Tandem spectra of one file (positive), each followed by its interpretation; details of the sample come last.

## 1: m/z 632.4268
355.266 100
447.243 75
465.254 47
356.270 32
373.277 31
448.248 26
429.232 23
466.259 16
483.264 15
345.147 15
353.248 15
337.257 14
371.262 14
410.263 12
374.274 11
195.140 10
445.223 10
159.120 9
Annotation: Formula: undetermined. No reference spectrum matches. RT = 5.3 min

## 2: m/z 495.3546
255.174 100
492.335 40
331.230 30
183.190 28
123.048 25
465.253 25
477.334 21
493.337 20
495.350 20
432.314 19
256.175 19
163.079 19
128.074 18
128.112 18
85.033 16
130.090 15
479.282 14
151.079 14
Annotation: Best ion formula, uncertain: C28H48NO6+. What was isolated is the M+1 isotope of that ion. RT = 5.6 min

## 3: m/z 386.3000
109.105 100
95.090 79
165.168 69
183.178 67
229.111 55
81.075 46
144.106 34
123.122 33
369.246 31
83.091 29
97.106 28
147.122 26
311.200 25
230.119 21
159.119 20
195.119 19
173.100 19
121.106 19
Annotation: Formula: undetermined. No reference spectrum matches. RT = 5.6 min

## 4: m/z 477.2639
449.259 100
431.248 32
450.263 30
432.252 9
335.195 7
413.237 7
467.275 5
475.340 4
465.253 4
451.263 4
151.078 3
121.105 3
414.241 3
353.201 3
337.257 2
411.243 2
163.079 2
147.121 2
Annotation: Best ion formula, uncertain: C25H42KO6+. Another ion of the same compound would help confirm this. Some main peaks are unassigned, so the spectrum may be mixed. RT = 5.7 min

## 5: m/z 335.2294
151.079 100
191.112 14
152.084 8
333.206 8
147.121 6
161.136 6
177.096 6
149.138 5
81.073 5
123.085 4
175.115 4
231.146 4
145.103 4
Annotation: Tentative formulas, best first: C17H35O4S+ (71% of fragment height). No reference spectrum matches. RT = 6.1 min

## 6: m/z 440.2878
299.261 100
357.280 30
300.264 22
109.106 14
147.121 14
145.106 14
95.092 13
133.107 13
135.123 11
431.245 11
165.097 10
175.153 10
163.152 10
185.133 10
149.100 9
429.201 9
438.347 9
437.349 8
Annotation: Formula: undetermined. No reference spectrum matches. RT = 6.3 min

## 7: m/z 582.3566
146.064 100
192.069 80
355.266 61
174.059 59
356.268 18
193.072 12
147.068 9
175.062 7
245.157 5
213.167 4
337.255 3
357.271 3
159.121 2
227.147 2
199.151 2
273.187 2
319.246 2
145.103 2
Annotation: Best ion formula, uncertain: C30H50N3O6S+. What was isolated is the M+2 isotope of that ion. RT = 6.3 min

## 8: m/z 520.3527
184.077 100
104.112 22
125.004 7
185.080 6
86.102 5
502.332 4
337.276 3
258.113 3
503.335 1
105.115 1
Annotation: Tentative formulas, best first: C30H51NO4P+ (66% of fragment height). The first would be C30H50NO4P as [M+H]+. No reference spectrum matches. RT = 6.5 min

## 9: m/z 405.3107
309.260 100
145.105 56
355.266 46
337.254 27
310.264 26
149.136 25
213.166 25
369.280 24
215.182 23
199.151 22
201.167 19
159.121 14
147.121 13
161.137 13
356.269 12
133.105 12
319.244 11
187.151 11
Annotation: Best ion formula, uncertain: C27H42NaO+. Another ion of the same compound would help confirm this. RT = 6.8 min

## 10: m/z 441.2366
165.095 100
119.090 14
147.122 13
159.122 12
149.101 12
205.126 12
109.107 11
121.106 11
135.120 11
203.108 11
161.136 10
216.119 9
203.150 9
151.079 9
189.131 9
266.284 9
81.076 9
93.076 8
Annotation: Best ion formula, uncertain: C20H33N4O7+. The call may need more than this one scan. RT = 7.0 min

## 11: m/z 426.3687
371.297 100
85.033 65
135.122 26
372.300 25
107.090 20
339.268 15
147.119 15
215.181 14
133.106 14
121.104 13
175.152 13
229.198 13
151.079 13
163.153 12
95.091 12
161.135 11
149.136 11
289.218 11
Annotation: Formula: undetermined. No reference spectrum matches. RT = 7.1 min

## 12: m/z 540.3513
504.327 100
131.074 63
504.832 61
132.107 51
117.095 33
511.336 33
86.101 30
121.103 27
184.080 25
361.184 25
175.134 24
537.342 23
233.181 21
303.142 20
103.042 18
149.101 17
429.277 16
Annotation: Precursor loses 2 H2O to 504.327. Formula: undetermined. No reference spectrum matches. RT = 7.2 min

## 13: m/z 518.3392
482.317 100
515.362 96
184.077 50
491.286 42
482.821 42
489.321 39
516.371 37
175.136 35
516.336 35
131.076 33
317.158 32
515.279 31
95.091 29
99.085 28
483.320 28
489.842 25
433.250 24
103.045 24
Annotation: Precursor loses 2 H2O to 482.317. Formula: undetermined. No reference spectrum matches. RT = 7.2 min

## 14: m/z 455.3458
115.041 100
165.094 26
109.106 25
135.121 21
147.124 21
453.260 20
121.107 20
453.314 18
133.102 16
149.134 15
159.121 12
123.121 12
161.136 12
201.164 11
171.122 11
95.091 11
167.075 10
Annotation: Formula: undetermined. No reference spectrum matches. RT = 7.4 min

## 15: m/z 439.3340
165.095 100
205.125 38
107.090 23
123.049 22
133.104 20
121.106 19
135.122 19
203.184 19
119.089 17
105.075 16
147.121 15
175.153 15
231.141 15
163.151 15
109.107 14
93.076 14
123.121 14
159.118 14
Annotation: Formula: undetermined. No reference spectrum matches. RT = 7.7 min

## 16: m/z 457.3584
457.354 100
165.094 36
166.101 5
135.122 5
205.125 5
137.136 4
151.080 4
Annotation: Best ion formula, uncertain: C26H49O6+. This scan alone may not settle the call. RT = 8.1 min

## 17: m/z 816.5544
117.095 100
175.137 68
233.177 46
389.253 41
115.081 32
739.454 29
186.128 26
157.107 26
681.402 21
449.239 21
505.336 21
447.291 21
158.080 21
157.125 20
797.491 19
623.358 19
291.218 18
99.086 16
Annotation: Best ion formula, uncertain: C47H79NO8P+. This scan alone may not settle the call. RT = 8.8 min

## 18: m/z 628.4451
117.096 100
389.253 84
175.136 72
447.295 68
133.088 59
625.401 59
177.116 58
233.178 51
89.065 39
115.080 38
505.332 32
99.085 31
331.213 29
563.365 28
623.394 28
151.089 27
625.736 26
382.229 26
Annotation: Likely siloxane background ion. This scan alone may not settle the call. RT = 9.0 min

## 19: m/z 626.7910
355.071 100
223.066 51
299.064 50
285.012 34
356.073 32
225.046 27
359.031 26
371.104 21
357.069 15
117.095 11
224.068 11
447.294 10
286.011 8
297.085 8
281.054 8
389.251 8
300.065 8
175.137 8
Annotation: Likely siloxane background ion. RT = 9.1 min

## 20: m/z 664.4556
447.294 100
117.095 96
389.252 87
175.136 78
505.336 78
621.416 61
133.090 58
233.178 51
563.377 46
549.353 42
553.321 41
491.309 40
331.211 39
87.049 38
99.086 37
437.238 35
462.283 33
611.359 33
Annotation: Best ion formula, uncertain: C30H66NO14+. The call may need more than this one scan. RT = 9.2 min

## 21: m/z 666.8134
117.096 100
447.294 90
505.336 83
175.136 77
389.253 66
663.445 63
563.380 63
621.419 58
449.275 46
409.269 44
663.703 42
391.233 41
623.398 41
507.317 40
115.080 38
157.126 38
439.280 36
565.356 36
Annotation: Likely inorganic or metal-containing ion. This scan alone may not settle the call. RT = 10.1 min

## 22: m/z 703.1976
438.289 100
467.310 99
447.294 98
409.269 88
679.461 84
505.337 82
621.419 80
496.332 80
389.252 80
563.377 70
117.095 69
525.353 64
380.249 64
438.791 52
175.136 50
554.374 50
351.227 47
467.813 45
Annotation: Tentative formulas, best first: C36H42BrFKN2O4+ (53% of fragment height). The first would be C36H42BrFN2O4 as [M+K]+. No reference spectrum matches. RT = 11.5 min

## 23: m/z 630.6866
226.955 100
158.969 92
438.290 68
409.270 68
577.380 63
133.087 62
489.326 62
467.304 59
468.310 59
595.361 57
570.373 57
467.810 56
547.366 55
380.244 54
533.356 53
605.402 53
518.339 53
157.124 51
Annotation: Likely inorganic or metal-containing ion. This scan alone may not settle the call. RT = 11.6 min

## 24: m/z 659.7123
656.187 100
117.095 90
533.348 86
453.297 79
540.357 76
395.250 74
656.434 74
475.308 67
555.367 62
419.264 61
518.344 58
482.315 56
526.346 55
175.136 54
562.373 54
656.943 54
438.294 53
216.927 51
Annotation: Likely inorganic or metal-containing ion. This scan alone may not settle the call. RT = 12.1 min

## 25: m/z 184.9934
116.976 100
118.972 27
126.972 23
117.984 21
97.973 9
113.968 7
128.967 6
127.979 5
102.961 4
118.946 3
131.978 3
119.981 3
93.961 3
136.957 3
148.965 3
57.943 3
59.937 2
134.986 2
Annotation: Likely inorganic or metal-containing ion. RT = 12.4 min

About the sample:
Sample origin: Mus musculus
Instrument: impact
Sample: material: feces; time: day 3 post-infection; method: LC-MS C18 positive ESI, maXis Impact; health: healthy; infection phase: post; extract: 50% methanol; latitude and longitude as deposited: 32.84 N, 117.26 W; treatment: uninfected control
Keywords: Chagas, fecal, Trypanosoma cruzi
MassIVE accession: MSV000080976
